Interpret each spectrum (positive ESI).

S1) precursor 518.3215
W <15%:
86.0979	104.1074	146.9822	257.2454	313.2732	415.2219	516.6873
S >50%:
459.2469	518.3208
A weak lead: LPC 16:0, C24H50NO7P, [M+Na]+. Estimated probability 0.62. Elutes at 96 s.
Fragment ions: 518.3208 = C24H50NNaO7P+ (precursor); 459.2469 = C21H41NaO7P+; 313.2732 = C19H37O3+; 146.9822 = C2H5NaO4P+; 104.1074 = C5H14NO+

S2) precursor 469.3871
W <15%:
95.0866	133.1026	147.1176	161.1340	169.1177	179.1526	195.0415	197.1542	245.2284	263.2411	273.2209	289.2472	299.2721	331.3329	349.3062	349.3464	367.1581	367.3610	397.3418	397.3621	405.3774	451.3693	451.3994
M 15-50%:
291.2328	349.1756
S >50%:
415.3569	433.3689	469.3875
Losses from the precursor: 3 H2O to 415.3569. Low-mass fragments fit 147.1176 C11H15+. Tentative formulas, best first: C28H53O5+ 0.14. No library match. Elutes at 88 s.

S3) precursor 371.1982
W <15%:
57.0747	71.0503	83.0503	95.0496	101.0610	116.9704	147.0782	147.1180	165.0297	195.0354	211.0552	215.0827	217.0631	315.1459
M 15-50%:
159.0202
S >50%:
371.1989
Likely metal adduct ion. Estimated probability 0.51. Elutes at 80 s.

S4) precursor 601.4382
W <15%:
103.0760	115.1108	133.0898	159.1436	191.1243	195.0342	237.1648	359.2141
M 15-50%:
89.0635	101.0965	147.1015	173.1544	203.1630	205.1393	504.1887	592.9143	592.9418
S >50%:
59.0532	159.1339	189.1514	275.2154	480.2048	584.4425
Low-mass fragments fit 173.1544 C10H21O2+, 103.0760 C5H11O2+, 101.0965 C6H13O+. Formula: undetermined. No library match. Elutes at 79 s.

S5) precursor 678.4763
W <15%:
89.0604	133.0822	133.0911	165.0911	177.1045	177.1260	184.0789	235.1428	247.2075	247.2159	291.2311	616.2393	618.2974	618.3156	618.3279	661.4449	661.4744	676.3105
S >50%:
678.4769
The ion is C35H68NO11+. A better scan would help confirm this. Elutes at 85 s.

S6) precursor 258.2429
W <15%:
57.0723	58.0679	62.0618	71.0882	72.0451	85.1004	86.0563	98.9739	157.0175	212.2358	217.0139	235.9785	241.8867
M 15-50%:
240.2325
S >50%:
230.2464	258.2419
The ion is C15H32NO2+. A better scan would help confirm this. Elutes at 78 s.

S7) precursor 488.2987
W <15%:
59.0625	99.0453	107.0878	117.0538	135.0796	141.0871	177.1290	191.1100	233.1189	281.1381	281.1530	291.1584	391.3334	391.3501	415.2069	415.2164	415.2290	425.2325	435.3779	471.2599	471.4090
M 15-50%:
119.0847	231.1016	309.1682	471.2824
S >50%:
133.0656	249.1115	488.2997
Tentative composition C28H42NO6+. Estimated probability 0.89. Elutes at 83 s.
Fragment ions: 488.2997 = C28H42NO6+ (precursor); 425.2325 = C26H33O5+; 309.1682 = C17H25O5+; 291.1584 = C17H23O4+; 281.1381 = C15H21O5+; 249.1115 = C14H17O4+; 231.1016 = C14H15O3+; 135.0796 = C9H11O+; 133.0656 = C9H9O+; 119.0847 = C9H11+

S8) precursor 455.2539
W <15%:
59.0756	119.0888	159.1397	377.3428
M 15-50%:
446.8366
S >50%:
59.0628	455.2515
Tentative composition C26H35N2O5+. This ion alone may not settle the call. Elutes at 78 s.

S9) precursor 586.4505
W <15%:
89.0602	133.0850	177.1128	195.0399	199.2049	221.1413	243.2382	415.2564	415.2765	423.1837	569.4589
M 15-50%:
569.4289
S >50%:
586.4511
Ion C29H64NO10+, likely [M+NH4]+ of C29H60O10; structure open. Likely class: Organooxygen compounds. A better scan would help confirm this. Estimated probability 0.86. Elutes at 84 s.
Structure candidates for C29H60O10 [M+NH4]+, most likely first: CCCCCCCCCCCOCCOCCOCCOCCOCCOCCOCCOCCOCCO, p=0.48; other, p=0.52
Fragment ions: 586.4511 = C29H64NO10+ (precursor); 569.4289 = C29H61O10+; 221.1413 = C13H19NO2+•; 199.2049 = C13H27O+; 177.1128 = C8H17O4+; 89.0602 = C4H9O2+

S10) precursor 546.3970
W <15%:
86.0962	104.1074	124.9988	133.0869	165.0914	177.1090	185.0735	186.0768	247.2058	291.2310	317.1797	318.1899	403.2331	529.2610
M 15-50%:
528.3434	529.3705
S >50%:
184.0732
Losses from the precursor: NH3 to 529.3705. Low-mass fragments fit 104.1074 C5H14NO+. Formula: undetermined. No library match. Elutes at 89 s.

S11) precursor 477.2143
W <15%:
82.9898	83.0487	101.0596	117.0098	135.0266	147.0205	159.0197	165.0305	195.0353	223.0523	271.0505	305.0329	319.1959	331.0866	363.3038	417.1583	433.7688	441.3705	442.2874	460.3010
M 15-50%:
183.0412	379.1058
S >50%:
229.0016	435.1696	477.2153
Tentative composition C22H39O7P2+. Likely class: Benzene and substituted derivatives. Estimated probability 0.74. Elutes at 112 s.
Fragment ions: 477.2153 = C22H39O7P2+ (precursor); 435.1696 = C19H33O7P2+; 417.1583 = C19H31O6P2+; 379.1058 = C15H25O7P2+; 229.0016 = C5H11O6P2+; 165.0305 = C5H10O4P+; 147.0205 = C5H8O3P+

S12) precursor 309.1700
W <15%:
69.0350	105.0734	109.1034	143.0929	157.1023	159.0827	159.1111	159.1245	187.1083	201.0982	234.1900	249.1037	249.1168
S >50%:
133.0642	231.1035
Tentative composition C17H25O5+. A better scan would help confirm this. Estimated probability 0.73. Elutes at 80 s.
Fragment ions: 133.0642 = C9H9O+

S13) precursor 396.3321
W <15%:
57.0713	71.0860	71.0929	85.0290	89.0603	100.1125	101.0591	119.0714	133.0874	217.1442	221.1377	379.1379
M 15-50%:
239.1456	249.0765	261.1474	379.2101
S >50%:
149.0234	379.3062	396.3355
Losses from the precursor: NH3 to 379.3062. Low-mass fragments fit 100.1125 C6H14N+. Formula: undetermined. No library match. Elutes at 78 s.

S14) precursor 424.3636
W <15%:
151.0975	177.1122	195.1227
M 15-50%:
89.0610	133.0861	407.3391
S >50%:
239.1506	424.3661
Tentative composition C22H50NO6+. This ion alone may not settle the call. Elutes at 108 s.

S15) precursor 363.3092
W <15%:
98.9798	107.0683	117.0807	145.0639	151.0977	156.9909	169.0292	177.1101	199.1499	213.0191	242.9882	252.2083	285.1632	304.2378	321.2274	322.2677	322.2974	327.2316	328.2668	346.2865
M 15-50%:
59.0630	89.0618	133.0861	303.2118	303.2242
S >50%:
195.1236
Tentatively 3,6,9,12-Tetraoxatetracosan-1-ol, CCCCCCCCCCCCOCCOCCOCCOCCO or a related isomer (C20H42O5, [M+H]+). A better scan would help confirm this. Estimated probability 0.52. Elutes at 111 s.
Structure candidates for C20H42O5 [M+H]+, most likely first: 3,6,9,12-Tetraoxatetracosan-1-ol, CCCCCCCCCCCCOCCOCCOCCOCCO, p=0.30; 2-[2-[2-[2-(2-methylundecoxy)ethoxy]ethoxy]ethoxy]ethanol, CCCCCCCCCC(C)COCCOCCOCCOCCO, p=0.04; 2-[2-[2-[2-(3-methylundecoxy)ethoxy]ethoxy]ethoxy]ethanol, CCCCCCCCC(C)CCOCCOCCOCCOCCO, p=0.04; 2-[2-[2-[2-(2-ethyldecoxy)ethoxy]ethoxy]ethoxy]ethanol, CCCCCCCCC(CC)COCCOCCOCCOCCO, p=0.03; 2-[2-[2-[2-(3-ethyldecoxy)ethoxy]ethoxy]ethoxy]ethanol, CCCCCCCC(CC)CCOCCOCCOCCOCCO, p=0.03; other, p=0.56
Fragment ions: 195.1236 = C8H19O5+

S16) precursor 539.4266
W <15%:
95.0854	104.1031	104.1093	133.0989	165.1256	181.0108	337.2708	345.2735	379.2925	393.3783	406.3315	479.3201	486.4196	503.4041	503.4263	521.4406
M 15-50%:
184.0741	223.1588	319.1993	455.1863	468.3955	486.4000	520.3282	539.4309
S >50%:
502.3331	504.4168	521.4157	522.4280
Tentative composition C32H59O6+. A better scan would help confirm this. Elutes at 86 s.

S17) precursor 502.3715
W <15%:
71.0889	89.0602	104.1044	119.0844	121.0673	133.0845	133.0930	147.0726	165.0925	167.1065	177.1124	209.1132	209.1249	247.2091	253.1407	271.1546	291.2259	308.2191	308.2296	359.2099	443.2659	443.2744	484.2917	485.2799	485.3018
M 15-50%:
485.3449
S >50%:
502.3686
Losses from the precursor: NH3 to 485.3449. Low-mass fragments fit 89.0602 C4H9O2+. Formula: undetermined. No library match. Elutes at 96 s.

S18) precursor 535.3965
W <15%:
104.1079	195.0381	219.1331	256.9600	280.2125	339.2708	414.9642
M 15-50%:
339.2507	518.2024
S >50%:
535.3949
Tentative composition C30H56NaO6+. This ion alone may not settle the call. Elutes at 83 s.

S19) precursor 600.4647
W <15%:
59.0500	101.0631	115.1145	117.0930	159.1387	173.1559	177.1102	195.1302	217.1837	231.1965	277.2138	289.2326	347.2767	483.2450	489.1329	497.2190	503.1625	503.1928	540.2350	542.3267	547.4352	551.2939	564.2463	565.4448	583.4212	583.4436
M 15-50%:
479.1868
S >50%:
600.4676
Low-mass fragments fit 159.1387 C9H19O2+, 59.0500 C3H7O+. Formula: undetermined. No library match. Elutes at 82 s.

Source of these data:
Species: Homo sapiens
Material: serum
Treatment: before aromatase inhibitor therapy
Method: positive mode
Clinical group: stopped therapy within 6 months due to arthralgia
Time: baseline
Study: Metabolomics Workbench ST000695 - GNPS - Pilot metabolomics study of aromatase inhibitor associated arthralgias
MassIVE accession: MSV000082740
